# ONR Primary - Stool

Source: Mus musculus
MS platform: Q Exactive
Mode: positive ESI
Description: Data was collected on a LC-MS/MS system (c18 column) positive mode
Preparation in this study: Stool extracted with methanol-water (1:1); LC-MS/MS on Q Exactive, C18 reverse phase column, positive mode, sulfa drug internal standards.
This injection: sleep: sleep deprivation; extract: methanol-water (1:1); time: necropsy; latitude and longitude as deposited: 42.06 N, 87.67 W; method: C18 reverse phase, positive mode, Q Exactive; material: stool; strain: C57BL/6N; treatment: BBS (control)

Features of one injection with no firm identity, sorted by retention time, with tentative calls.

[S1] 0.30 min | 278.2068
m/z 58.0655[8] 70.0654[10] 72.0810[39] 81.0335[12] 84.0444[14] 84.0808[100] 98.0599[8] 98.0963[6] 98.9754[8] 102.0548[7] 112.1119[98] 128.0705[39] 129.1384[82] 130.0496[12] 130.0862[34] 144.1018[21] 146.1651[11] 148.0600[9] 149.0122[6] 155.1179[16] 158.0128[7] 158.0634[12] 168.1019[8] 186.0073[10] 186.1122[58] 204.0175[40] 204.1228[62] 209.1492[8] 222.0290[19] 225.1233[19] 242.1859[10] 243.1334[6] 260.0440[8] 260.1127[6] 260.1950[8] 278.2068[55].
Likely formula C12H27N3O4 ([M+H]+, ion C12H28N3O4+).
Structure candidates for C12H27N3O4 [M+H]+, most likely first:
- NCCCNCCCCNCC(=O)C(O)C(O)CO (in silico) 0.07
- NCCCNCCCCNC(=O)CC(O)C(O)CO (in silico) 0.05
- something else 0.88

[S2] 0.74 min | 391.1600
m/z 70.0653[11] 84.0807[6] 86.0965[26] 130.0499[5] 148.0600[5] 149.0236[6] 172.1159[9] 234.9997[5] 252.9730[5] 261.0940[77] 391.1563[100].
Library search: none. No confident formula. Fragments with one fitting formula: 86.0965 C5H12N+, 84.0807 C5H10N+, 70.0653 C4H8N+. Often a marker: 86.0965 (leucine or isoleucine immonium); isomers are possible.

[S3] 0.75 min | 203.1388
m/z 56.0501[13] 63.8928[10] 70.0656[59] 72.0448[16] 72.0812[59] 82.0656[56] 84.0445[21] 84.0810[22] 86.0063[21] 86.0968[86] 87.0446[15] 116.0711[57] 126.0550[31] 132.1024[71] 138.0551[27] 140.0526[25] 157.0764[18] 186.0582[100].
Best ion formula, uncertain: C9H19N2O3+. Class: Carboxylic acids and derivatives.
Structure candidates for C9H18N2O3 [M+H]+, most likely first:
- Ala-Ile, CCC(C)C(NC(=O)C(C)N)C(=O)O 0.12
- Ala-Leu, CC(C)CC(NC(=O)C(C)N)C(=O)O 0.09
- something else 0.79

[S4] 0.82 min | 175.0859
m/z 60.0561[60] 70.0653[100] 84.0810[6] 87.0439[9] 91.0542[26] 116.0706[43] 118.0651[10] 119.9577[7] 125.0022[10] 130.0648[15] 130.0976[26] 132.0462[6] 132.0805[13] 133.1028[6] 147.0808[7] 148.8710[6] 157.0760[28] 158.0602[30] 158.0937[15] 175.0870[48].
Best ion formula, uncertain: C10H11N2O+. The call may need more than this one scan.
Structure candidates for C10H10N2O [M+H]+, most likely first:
- 2-amino-1-(1H-indol-3-yl)ethanone, NCC(=O)c1c[nH]c2ccccc12 0.47
- something else 0.53

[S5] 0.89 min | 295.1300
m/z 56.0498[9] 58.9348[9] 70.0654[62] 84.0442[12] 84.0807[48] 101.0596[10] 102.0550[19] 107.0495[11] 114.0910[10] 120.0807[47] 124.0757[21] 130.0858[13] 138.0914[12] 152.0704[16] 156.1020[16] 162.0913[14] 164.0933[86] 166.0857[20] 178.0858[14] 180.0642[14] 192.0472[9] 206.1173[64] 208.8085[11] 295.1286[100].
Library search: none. No confident formula. Fragments with one fitting formula: 120.0807 C8H10N+, 84.0807 C5H10N+, 70.0654 C4H8N+. Often a marker: 120.0807 (phenylalanine immonium), 84.0807 (lysine or pipecolate immonium), 70.0654 (proline immonium); isomers are possible.

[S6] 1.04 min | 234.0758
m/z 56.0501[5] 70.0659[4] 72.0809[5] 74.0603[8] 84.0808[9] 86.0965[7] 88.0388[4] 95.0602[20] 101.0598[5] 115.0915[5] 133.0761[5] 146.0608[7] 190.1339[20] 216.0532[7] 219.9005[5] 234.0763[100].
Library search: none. No confident formula. Fragments with one fitting formula: 95.0602 C5H7N2+, 74.0603 C3H8NO+, 56.0501 C3H6N+.

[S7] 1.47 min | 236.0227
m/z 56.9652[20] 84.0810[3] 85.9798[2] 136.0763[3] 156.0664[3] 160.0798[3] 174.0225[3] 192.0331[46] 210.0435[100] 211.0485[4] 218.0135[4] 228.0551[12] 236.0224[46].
Probably not a sample metabolite as such: calcium adduct ion, CaC9H10NO4+.

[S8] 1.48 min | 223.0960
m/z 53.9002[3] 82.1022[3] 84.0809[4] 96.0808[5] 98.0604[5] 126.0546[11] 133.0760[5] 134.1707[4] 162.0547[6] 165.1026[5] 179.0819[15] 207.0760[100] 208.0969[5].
Best ion formula, uncertain: C12H15O4+. This ion alone may not settle the call. Some main peaks are unassigned, so the spectrum may be mixed.
